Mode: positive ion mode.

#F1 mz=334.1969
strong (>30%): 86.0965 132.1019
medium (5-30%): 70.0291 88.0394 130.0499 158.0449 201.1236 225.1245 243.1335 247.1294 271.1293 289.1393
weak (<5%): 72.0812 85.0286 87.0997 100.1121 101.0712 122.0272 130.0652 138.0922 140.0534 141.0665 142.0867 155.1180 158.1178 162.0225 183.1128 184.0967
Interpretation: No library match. Formula candidates: C14H28N3O6+ (91% of fragment height). Top candidate: [M+H]+ of C14H27N3O6. Assuming C14H28N3O6+: assigned ions: 289.1393 C12H21N2O6+, 271.1293 C12H19N2O5+, 247.1294 C10H19N2O5+, 243.1335 C11H19N2O4+, 201.1236 C9H17N2O3+, 158.0449 C6H8NO4+, 155.1180 C8H15N2O+, 132.1019 C6H14NO2+, 130.0652 C9H8N+, 130.0499 C5H8NO3+, 88.0394 C3H6NO2+, 86.0965 C5H12N+, 72.0812 C4H10N+, 70.0291 C3H4NO+. Neutral losses: C2H7N to 289.1393. Elutes at 115 s.

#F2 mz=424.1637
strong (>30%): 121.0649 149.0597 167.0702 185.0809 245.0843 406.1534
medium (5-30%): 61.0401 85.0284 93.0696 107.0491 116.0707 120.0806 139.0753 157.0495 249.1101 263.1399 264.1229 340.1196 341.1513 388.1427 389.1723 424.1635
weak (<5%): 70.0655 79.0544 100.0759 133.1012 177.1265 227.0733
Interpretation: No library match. Formula: undetermined. Neutral losses: H2O to 406.1534, 2 H2O to 388.1427. Small ions: 121.0649 C8H9O+, 120.0806 C8H10N+, 116.0707 C5H10NO2+, 107.0491 C7H7O+, 93.0696 C7H9+, 85.0284 C4H5O2+. Elutes at 117 s.

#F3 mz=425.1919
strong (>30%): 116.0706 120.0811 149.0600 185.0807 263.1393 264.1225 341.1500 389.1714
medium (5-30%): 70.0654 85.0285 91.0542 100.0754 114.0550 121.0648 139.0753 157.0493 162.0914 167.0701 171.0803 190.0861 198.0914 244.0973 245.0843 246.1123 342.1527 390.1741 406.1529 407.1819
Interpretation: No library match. Formula candidates: C20H29N2O8+ (92% of fragment height). Top candidate: [M+H]+ of C20H28N2O8. Assuming C20H29N2O8+: main product ions: 407.1819 C20H27N2O7+, 389.1714 C20H25N2O6+, 341.1500 C19H21N2O4+, 264.1225 C14H18NO4+, 263.1393 C14H19N2O3+, 246.1123 C14H16NO3+, 244.0973 C14H14NO3+, 198.0914 C13H12NO+, 190.0861 C11H12NO2+, 185.0807 C9H13O4+, 171.0803 C12H11O+, 167.0701 C9H11O3+, 162.0914 C10H12NO+, 157.0493 C7H9O4+, 149.0600 C9H9O2+, 139.0753 C8H11O2+, 121.0648 C8H9O+, 120.0811 C8H10N+, 116.0706 C5H10NO2+, 114.0550 C5H8NO2+, 100.0754 C5H10NO+, 91.0542 C7H7+, 85.0285 C4H5O2+, 70.0654 C4H8N+. Neutral losses: 2 H2O to 389.1714, C6H10O5 to 263.1393. Elutes at 119 s.

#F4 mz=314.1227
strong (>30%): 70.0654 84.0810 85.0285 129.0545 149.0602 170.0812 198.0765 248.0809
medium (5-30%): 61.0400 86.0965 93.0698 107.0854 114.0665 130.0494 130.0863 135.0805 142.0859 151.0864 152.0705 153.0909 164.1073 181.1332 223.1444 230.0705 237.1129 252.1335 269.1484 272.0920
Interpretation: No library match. Formula candidates: C14H20NO7+ (75% of fragment height). Assuming C14H20NO7+: main product ions: 237.1129 C13H17O4+, 198.0765 C9H12NO4+, 170.0812 C8H12NO3+, 164.1073 C10H14NO+, 153.0909 C9H13O2+, 152.0705 C8H10NO2+, 149.0602 C9H9O2+, 142.0859 C7H12NO2+, 135.0805 C9H11O+, 130.0863 C6H12NO2+, 130.0494 C5H8NO3+, 129.0545 C6H9O3+, 107.0854 C8H11+, 93.0698 C7H9+, 86.0965 C5H12N+, 85.0285 C4H5O2+, 84.0810 C5H10N+, 70.0654 C4H8N+. Elutes at 126 s.

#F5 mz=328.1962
strong (>30%): 99.0441 [C5H7O2+] 152.0707 [C8H10NO2+ loss of C5H20O6]
medium (5-30%): 73.0287 [C3H5O2+] 85.0285 [C4H5O2+] 89.0598 [C4H9O2+] 117.0546 [C5H9O3+] 121.1012 [C9H13+] 133.0858 [C6H13O3+ loss of C7H17NO5] 153.0743
weak (<5%): 55.0184 60.0812 79.0544 84.0810 93.0699 100.0473 107.0855 149.0961 161.0810 [C7H13O4+ loss of C6H17NO4] 167.1070 199.0280 205.1071 207.0653 226.1444 251.1273 262.9898 293.1595 305.0105 311.1696
Interpretation: Tentative composition C13H30NO8+. (p = 0.68). Elutes at 128 s.

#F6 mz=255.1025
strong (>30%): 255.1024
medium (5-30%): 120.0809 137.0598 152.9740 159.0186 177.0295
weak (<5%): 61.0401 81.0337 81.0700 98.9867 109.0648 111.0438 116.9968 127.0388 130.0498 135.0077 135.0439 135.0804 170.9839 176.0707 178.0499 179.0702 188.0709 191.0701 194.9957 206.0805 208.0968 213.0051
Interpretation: Reads as calcium adduct ion (CaC7H22N3O2Cl+). (p = 0.58). Elutes at 130 s.

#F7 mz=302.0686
strong (>30%): 122.0270 [C3H8NO2S+ loss of C9H8O4] 139.0389 [C7H7O3+ loss of C5H9NO3S]
medium (5-30%): 81.0700 [C6H9+] 85.0285 [C4H5O2+] 86.0965 [C5H12N+] 99.0804 [C6H11O+] 111.0441 [C6H7O2+ loss of C6H9NO4S] 132.1019 141.0909 [C8H13O2+ loss of C4H3NO4S] 164.0376 [C5H10NO3S+ loss of C7H6O3] 197.1285
weak (<5%): 60.0812 76.0218 84.0444 85.0649 93.0700 95.0855 113.0961 118.0321 130.0497 130.0649 140.0423 146.0271 156.1384 162.0221 243.1366 266.1383 285.1239
Interpretation: Ion C12H16NO6S+, likely [M+H]+ of C12H15NO6S; structure open. (p = 0.84). Elutes at 131 s.
Possible structures for C12H15NO6S [M+H]+ (probability): CC(=O)NC(CSCc1cc(O)c(O)cc1O)C(=O)O (in silico): 4% | CC(=O)NC(CSCc1cc(O)cc(O)c1O)C(=O)O (in silico): 4% | CC(=O)NC(CSCc1cc(O)c(O)c(O)c1)C(=O)O (in silico): 3% | something else: 89%

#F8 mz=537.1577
strong (>30%): 361.1259 [C17H22NaO7+ loss of C6H8O6]
medium (5-30%): 70.0654 151.0368 [C6H8NaO3+] 233.0785 [C11H14NaO4+] 362.1274 537.1589 [C23H30NaO13+ precursor]
weak (<5%): 99.0413 114.0670 153.0543 175.0366 [C8H8NaO3+] 177.0548 181.0117 199.0204 213.1242 233.8516 234.0816 285.0736 338.0699 454.4764
Interpretation: Ion C23H30NaO13+, likely [M+Na]+ of C23H30O13; structure open. (p = 0.79). Elutes at 143 s.

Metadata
Organism or sample type: Homo sapiens
Mass spectrometer: Q Exactive
Method: C18 RP-UHPLC, positive mode, Q Exactive
Material: urine
Study: IIN - Seed Urine Data
